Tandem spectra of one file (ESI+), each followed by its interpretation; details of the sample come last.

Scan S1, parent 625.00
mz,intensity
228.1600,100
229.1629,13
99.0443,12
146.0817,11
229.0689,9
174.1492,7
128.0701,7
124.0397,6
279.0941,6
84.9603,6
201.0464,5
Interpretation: Reads as inorganic or metal-containing ion. A better scan would help confirm this. Confidence 0.78. Eluted at 2.6 min.

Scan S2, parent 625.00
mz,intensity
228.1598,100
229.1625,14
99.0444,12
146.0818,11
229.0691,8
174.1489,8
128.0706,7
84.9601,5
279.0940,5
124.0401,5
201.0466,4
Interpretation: Reads as inorganic or metal-containing ion. A better scan would help confirm this. Confidence 0.78. Eluted at 2.6 min.

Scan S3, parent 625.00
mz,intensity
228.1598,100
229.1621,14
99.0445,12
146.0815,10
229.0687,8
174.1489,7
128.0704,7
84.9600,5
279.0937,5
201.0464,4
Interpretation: Reads as inorganic or metal-containing ion. A better scan would help confirm this. Confidence 0.78. Eluted at 2.6 min.

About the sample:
Source given for the study: cover crops
Preparation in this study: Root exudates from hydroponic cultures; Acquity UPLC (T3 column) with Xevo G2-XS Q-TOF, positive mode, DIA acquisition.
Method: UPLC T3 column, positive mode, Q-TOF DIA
Setting: hydroponic
Material: root exudate
Dataset: CoverCrop RootExudates LCMS/MS DIA
